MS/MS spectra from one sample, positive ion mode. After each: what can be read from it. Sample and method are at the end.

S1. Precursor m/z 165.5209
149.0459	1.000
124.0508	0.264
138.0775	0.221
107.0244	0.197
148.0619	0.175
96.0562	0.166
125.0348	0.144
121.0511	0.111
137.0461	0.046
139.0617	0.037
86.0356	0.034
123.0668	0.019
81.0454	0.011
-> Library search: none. No confident formula.

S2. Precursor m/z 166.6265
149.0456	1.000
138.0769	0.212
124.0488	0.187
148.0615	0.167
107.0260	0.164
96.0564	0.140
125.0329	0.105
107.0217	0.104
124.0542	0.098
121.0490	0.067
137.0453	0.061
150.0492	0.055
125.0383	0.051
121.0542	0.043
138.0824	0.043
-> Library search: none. No confident formula.

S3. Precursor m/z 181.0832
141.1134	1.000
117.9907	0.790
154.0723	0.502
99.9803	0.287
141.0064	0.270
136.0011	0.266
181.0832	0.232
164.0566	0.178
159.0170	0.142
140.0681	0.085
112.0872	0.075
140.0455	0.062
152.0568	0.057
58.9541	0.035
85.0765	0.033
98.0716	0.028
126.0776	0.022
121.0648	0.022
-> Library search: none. No confident formula. Neutral losses: NH3 to 164.0566, HCN to 154.0723. Small ions: 164.0566 C6H6N5O+, 140.0455 C5H6N3O2+, 112.0872 C5H10N3+.

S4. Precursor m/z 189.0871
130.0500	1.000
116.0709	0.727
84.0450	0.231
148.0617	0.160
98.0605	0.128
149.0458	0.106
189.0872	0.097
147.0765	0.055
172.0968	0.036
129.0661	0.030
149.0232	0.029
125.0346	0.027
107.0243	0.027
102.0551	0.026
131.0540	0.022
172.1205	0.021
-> [M+H]+ of C7H12N2O4; best candidate, uncertain: Aceglutamide, CC(=O)NC(CCC(N)=O)C(=O)O. This spectrum alone may not be enough to confirm it. Estimated probability 0.54.
Peak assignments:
  189.0872 = precursor
  147.0765 = C5H11N2O3+ loss of C2H2O
  130.0500 = C5H8NO3+ loss of C2H5NO
  116.0709 = C5H10NO2+ loss of C2H3NO2
  98.0605 = C5H8NO+ loss of C2H5NO3
  84.0450 = C4H6NO+
Ranked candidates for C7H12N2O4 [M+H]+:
  Aceglutamide, CC(=O)NC(CCC(N)=O)C(=O)O (0.54)
  none of these (0.46)

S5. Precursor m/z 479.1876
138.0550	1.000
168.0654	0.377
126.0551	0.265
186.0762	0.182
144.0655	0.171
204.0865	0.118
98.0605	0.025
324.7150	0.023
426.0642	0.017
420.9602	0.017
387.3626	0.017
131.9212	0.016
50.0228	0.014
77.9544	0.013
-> Likely (NAG)(NAM)-None, CC(=O)NC1C(OC2C(CO)OC(O)C(NC(C)=O)C2OC(C)C(=O)O)OC(CO)C(O)C1O or a close isomer (C19H32N2O13, [M+H-H2O]+). Likely class: Organooxygen compounds. Estimated probability 0.81.
Peak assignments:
  204.0865 = C8H14NO5+
  186.0762 = C8H12NO4+
  168.0654 = C8H10NO3+
  144.0655 = C6H10NO3+
  138.0550 = C7H8NO2+
  126.0551 = C6H8NO2+
Ranked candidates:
  (NAG)(NAM)-None, CC(=O)NC1C(OC2C(CO)OC(O)C(NC(C)=O)C2OC(C)C(=O)O)OC(CO)C(O)C1O as [M+H-H2O]+ (0.48)
  (NAG)(anNAM)-None, CC(=O)NC1C(OC2C3COC(O3)C(NC(C)=O)C2OC(C)C(=O)O)OC(CO)C(O)C1O as [M+H]+ (0.07)
  beta-MurNAc-(1->4)-GlcpNAc, CC(=O)NC1C(O)OC(CO)C(OC2OC(CO)C(O)C(OC(C)C(=O)O)C2NC(C)=O)C1O as [M+H-H2O]+ (0.07)
  CC(=O)NC1C(OC(=O)C(C)OC2C(O)C(CO)OC(O)C2NC(C)=O)OC(CO)C(O)C1O as [M+H-H2O]+ (0.03)
  none of these (0.35)

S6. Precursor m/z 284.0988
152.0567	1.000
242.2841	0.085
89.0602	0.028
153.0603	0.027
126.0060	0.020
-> Ion C10H14N5O5+, likely [M+H]+ of C10H13N5O5; structure open. Estimated probability 0.83.
Peak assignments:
  152.0567 = C5H6N5O+
Ranked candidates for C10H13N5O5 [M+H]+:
  Guanosine, Nc1nc2c(ncn2C2OC(CO)C(O)C2O)c(=O)[nH]1 (0.32)
  Crotonoside, Nc1nc(O)nc2c1ncn2C1OC(CO)C(O)C1O (0.05)
  none of these (0.63)

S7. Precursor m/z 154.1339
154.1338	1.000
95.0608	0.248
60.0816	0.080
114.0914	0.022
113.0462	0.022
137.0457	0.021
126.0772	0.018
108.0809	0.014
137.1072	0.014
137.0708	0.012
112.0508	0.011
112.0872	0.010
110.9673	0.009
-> Ion C8H16N3+, likely [M+H]+ of C8H15N3; structure open. Estimated probability 0.80.
Peak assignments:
  154.1338 = precursor
  137.1072 = C8H13N2+ loss of NH3
  112.0872 = C5H10N3+ loss of C3H6
  108.0809 = C7H10N+ loss of CH6N2
  95.0608 = C5H7N2+ loss of C3H9N
  60.0816 = C3H10N+ loss of C5H6N2

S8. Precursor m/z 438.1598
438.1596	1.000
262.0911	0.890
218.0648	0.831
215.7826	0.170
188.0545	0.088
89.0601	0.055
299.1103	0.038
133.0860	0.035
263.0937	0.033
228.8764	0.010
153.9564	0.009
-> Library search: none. No confident formula. Small ions: 89.0601 C4H9O2+.

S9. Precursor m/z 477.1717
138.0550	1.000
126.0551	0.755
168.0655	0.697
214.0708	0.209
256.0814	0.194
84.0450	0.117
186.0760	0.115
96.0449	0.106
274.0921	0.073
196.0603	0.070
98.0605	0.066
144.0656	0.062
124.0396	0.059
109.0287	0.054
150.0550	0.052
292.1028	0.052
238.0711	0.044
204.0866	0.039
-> Tentatively alpha-Neup5Ac-(2->6)-Glcp, CC(=O)NC1C(O)OC(COC2(C(=O)O)CC(O)C(NC(C)=O)C(C(O)C(O)CO)O2)C(O)C1O or a related isomer (C19H32N2O14, [M+H-2H2O]+). Likely class: Organooxygen compounds. Estimated probability 0.51.
Peak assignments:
  292.1028 = C11H18NO8+
  274.0921 = C11H16NO7+
  256.0814 = C11H14NO6+
  238.0711 = C11H12NO5+
  214.0708 = C9H12NO5+
  196.0603 = C9H10NO4+
  186.0760 = C8H12NO4+
  168.0655 = C8H10NO3+
  150.0550 = C8H8NO2+
  144.0656 = C6H10NO3+
  138.0550 = C7H8NO2+
  126.0551 = C6H8NO2+
  124.0396 = C6H6NO2+
  109.0287 = C6H5O2+
  98.0605 = C5H8NO+
  96.0449 = C5H6NO+
  84.0450 = C4H6NO+
Ranked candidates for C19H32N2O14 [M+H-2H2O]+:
  alpha-Neup5Ac-(2->6)-Glcp, CC(=O)NC1C(O)OC(COC2(C(=O)O)CC(O)C(NC(C)=O)C(C(O)C(O)CO)O2)C(O)C1O (0.40)
  CC(=O)NC1C(OC2CC(O)(C(=O)O)OC(C(O)C(O)CO)C2NC(C)=O)OC(CO)C(O)C1O (0.07)
  CC(=O)NC(C=O)C(OC(=O)C1(O)CC(O)C(NC(C)=O)C(C(O)C(O)CO)O1)C(O)C(O)CO (0.04)
  CC(=O)NC1C(OC2(C(=O)O)CC(O)C(NC(C)=O)C(C(O)C(O)CO)O2)OC(CO)C(O)C1O (0.04)
  Neu5Ac-(alpha-2->3)-GalpNAc, CC(=O)NC1C(O)CC(OC2C(O)C(CO)OC(O)C2NC(C)=O)(C(=O)O)OC1C(O)C(O)CO (0.04)
  none of these (0.41)

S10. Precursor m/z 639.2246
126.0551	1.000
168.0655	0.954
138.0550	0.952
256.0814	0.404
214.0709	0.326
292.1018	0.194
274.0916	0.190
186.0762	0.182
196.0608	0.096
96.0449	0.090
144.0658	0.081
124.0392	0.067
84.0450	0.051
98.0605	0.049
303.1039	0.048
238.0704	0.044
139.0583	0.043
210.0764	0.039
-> Ion C25H39N2O17+, likely [M+H-2H2O]+ of C25H42N2O19; structure open. Estimated probability 0.98.
Peak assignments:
  303.1039 = C8H19N2O10+
  274.0916 = C11H16NO7+
  256.0814 = C11H14NO6+
  238.0704 = C11H12NO5+
  214.0709 = C9H12NO5+
  196.0608 = C9H10NO4+
  186.0762 = C8H12NO4+
  168.0655 = C8H10NO3+
  144.0658 = C6H10NO3+
  138.0550 = C7H8NO2+
  126.0551 = C6H8NO2+
  124.0392 = C6H6NO2+
  98.0605 = C5H8NO+
  96.0449 = C5H6NO+
  84.0450 = C4H6NO+
Ranked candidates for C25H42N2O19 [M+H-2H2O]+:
  6'-SLN, CC(=O)NC1C(O)OC(CO)C(OC2OC(COC3(C(=O)O)CC(O)C(NC(C)=O)C(C(O)C(O)CO)O3)C(O)C(O)C2O)C1O (0.30)
  Adgggg, CC(=O)NC1C(O)CC(OC2C(O)C(CO)OC(OC3C(O)C(CO)OC(O)C3NC(C)=O)C2O)(C(=O)O)OC1C(O)C(O)CO (0.14)
  CC(=O)NC1C(O)OC(COC2(C(=O)O)CC(O)C(NC(C)=O)C(C(O)C(O)CO)O2)C(OC2OC(CO)C(O)C(O)C2O)C1O (0.11)
  3'-SLN, CC(=O)NC1C(O)OC(CO)C(OC2OC(CO)C(O)C(OC3(C(=O)O)CC(O)C(NC(C)=O)C(C(O)C(O)CO)O3)C2O)C1O (0.10)
  beta-Galp-(1->3)-[beta-Neup5Ac-(2->6)]-GalpNAc, CC(=O)NC1C(O)CC(OCC2OC(O)C(NC(C)=O)C(OC3OC(CO)C(O)C(O)C3O)C2O)(C(=O)O)OC1C(O)C(O)CO (0.09)
  none of these (0.26)

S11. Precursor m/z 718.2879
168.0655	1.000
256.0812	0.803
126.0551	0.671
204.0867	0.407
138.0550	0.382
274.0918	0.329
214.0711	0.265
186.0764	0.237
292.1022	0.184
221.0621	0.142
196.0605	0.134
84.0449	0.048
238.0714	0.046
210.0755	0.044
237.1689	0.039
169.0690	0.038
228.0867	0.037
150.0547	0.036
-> Tentatively CC(=O)NC1C(OCCN)OC(CO)C(OC2OC(COC3(C(=O)O)CC(O)C(NC(C)=O)C(C(O)C(O)CO)O3)C(O)C(O)C2O)C1O or a related isomer (C27H47N3O19, [M+H]+). Estimated probability 0.50.
Peak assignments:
  292.1022 = C11H18NO8+
  274.0918 = C11H16NO7+
  256.0812 = C11H14NO6+
  238.0714 = C11H12NO5+
  214.0711 = C9H12NO5+
  210.0755 = C10H12NO4+
  204.0867 = C8H14NO5+
  196.0605 = C9H10NO4+
  186.0764 = C8H12NO4+
  168.0655 = C8H10NO3+
  138.0550 = C7H8NO2+
  126.0551 = C6H8NO2+
  84.0449 = C4H6NO+
Ranked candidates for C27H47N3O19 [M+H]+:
  CC(=O)NC1C(OCCN)OC(CO)C(OC2OC(COC3(C(=O)O)CC(O)C(NC(C)=O)C(C(O)C(O)CO)O3)C(O)C(O)C2O)C1O (0.34)
  CC(=O)NC1C(OCCN)OC(CO)C(OC2OC(CO)C(O)C(OC3(C(=O)O)CC(O)C(NC(C)=O)C(C(O)C(O)CO)O3)C2O)C1O (0.13)
  CC(=O)NC1C(O)CC(OC2C(O)C(CO)OC(OC3C(O)C(CO)OC(OCCN)C3NC(C)=O)C2O)(C(=O)O)OC1C(O)C(O)CO (0.05)
  CC(=O)NC(CO)C(OC1OC(CO)C(O)C(O)C1NC(C)=O)C(O)C(O)COC1(C(=O)O)CC(O)C(NC(C)=O)C(C(O)C(O)CO)O1 (0.05)
  C=NOC1OC(CO)C(OC(OC(COC2(C(=O)O)CC(O)C(NC(C)=O)C(C(O)C(O)CO)O2)C(C)O)C(O)CO)C(O)C1NC(C)=O (0.04)
  none of these (0.39)

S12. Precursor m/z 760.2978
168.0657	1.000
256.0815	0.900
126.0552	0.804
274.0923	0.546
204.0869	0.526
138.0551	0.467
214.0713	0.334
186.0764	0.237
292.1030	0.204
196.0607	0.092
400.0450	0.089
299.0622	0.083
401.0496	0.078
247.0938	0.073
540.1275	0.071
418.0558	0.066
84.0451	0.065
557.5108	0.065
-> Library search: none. No confident formula. Small ions: 168.0657 C8H10NO3+, 138.0551 C7H8NO2+, 126.0552 C6H8NO2+.

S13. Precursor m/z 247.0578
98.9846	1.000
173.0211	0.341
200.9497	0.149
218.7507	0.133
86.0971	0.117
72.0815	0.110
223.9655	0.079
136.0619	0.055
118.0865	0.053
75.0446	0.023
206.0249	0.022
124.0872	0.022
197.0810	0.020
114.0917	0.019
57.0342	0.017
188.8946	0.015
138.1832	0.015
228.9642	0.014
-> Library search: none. No confident formula. Small ions: 136.0619 C5H6N5+, 118.0865 C5H12NO2+.

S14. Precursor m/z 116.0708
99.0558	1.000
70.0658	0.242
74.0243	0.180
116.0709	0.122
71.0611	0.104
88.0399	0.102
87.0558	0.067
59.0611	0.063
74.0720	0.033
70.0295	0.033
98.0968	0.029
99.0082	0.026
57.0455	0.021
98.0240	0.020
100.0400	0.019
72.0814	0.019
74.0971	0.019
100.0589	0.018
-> Tentative composition C5H10NO2+.

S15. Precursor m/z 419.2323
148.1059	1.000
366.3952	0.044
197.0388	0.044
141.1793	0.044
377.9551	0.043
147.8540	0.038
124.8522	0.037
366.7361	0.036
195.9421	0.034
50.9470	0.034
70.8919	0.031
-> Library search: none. Candidate ion formulas, none certain: C26H34ClF2+ 0.76.
